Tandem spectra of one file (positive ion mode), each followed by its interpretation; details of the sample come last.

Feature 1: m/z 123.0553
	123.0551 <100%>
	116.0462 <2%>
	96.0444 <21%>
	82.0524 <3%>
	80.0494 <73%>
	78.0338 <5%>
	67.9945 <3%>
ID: Likely Nicotinamide, NC(=O)c1cccnc1 (C6H6N2O, [M+H]+). RT 46 s.
Possible structures for C6H6N2O [M+H]+ (probability): Nicotinamide, NC(=O)c1cccnc1: 0.89; not listed: 0.11
Peak assignments: 78.0338 C5H4N+ (CH3NO lost); 80.0494 C5H6N+ (HNCO lost); 96.0444 C5H6NO+ (HCN lost); 123.0551 precursor

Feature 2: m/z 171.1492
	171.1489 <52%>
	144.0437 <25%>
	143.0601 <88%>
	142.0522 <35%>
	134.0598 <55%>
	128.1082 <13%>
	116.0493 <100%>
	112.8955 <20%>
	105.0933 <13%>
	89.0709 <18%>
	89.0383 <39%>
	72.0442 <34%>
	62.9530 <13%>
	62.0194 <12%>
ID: Ion formula C9H19N2O+; adduct and structure open. This scan alone may not settle the call. RT 89 s.

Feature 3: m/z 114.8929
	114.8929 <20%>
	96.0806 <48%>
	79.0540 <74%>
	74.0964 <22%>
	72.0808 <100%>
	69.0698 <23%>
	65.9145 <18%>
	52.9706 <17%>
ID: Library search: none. No confident formula. RT 81 s.

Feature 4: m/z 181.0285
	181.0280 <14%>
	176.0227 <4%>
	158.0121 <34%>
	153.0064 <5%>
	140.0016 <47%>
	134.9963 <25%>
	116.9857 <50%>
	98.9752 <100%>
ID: Probably not a sample metabolite as such: calcium adduct ion, CaC6H9N2O2+. RT 74 s.

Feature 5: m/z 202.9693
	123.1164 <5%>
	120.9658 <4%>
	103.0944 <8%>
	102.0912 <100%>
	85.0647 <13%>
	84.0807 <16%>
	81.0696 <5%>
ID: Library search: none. No confident formula. RT 81 s.

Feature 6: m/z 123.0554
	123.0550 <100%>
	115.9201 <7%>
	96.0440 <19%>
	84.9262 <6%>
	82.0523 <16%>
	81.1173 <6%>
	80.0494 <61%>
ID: Tentatively Nicotinamide, NC(=O)c1cccnc1 (C6H6N2O, [M+H]+). RT 97 s.
Possible structures for C6H6N2O [M+H]+ (probability): Nicotinamide, NC(=O)c1cccnc1: 0.61; Isonicotinamide, NC(=O)c1ccncc1: 0.31; not listed: 0.08
Peak assignments: 80.0494 C5H6N+ (HNCO lost); 96.0440 C5H6NO+ (HCN lost); 123.0550 precursor

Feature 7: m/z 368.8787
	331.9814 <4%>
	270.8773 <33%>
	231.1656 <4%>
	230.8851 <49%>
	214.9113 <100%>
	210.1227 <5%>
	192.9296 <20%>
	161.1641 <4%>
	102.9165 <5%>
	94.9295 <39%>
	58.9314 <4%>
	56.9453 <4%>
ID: Reads as inorganic or metal-containing ion. RT 42 s.

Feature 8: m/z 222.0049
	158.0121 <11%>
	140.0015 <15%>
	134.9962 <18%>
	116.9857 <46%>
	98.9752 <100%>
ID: Probably not a sample metabolite as such: calcium adduct ion, CaC6H9NO4Na+. RT 80 s.

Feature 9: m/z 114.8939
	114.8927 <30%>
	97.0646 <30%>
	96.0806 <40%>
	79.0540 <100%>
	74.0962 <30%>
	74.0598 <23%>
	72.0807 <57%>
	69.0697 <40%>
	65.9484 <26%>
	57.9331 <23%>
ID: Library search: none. No confident formula. RT 112 s.

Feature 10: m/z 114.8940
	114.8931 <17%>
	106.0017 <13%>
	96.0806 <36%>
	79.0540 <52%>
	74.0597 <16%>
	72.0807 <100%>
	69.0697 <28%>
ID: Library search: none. No confident formula. RT 60 s.

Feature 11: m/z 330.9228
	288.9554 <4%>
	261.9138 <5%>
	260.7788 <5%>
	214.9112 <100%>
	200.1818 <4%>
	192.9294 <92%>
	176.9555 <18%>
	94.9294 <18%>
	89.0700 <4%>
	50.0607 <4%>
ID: Reads as inorganic or metal-containing ion. RT 42 s.

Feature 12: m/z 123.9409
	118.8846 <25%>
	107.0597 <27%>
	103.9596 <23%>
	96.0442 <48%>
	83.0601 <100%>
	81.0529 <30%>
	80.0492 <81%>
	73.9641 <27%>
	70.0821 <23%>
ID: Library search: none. No confident formula. RT 99 s.

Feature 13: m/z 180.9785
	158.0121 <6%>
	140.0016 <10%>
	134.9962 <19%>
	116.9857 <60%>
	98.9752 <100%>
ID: Reads as inorganic or metal-containing ion. RT 56 s.

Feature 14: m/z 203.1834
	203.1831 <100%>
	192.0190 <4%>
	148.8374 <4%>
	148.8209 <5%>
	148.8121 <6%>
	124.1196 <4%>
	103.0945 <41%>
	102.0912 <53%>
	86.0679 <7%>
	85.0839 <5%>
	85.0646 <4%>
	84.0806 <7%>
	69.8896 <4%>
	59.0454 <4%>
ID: Likely 4-Hydroxy-1-(2-hydroxyethyl)-2,2,6,6-tetramethylpiperidine, CC1(C)CC(O)CC(C)(C)N1CCO (C11H23NO2, [M+H]+). The selected precursor is its M+1 isotope peak. RT 84 s.

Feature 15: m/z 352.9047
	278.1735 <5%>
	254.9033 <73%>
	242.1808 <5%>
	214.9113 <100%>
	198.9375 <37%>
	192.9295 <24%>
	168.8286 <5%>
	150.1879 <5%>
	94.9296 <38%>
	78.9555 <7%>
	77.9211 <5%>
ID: Reads as inorganic or metal-containing ion. RT 42 s.

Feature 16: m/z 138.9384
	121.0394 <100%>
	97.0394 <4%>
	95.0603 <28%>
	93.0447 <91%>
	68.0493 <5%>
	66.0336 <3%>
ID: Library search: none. No confident formula. RT 87 s.

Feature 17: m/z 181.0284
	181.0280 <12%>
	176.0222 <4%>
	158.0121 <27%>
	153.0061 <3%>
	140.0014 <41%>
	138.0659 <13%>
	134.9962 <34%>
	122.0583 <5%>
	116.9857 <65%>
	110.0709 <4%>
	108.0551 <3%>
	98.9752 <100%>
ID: Probably not a sample metabolite as such: calcium adduct ion, CaC6H9N2O2+. RT 43 s.

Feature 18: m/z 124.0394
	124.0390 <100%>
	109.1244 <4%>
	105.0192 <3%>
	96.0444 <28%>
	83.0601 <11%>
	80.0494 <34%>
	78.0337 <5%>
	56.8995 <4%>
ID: [M+H]+ of C6H5NO2; probably nicotinic acid, O=C(O)c1cccnc1 or a near isomer. RT 57 s.
Possible structures for C6H5NO2 [M+H]+ (probability): nicotinic acid, O=C(O)c1cccnc1: 0.48; Isonicotinic acid, O=C(O)c1ccncc1: 0.07; 1,4-dihydrofuro[3,4-b]pyrrol-6-one, O=C1OCc2cc[nH]c21: 0.03; not listed: 0.42
Peak assignments: 78.0337 C5H4N+ (CH2O2 lost); 80.0494 C5H6N+ (CO2 lost); 96.0444 C5H6NO+ (CO lost); 124.0390 precursor

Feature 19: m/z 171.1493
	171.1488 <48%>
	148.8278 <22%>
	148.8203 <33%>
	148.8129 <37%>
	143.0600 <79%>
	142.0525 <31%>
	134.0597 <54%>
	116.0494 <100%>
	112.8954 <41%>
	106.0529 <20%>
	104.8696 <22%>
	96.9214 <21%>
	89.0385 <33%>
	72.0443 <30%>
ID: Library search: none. No confident formula. Fragments with one fitting formula: 72.0443 C3H6NO+. RT 110 s.

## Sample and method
Instrument: Thermo Fusion
Method: positive ion mode
Run type: standard
Material: metabolite standards
Data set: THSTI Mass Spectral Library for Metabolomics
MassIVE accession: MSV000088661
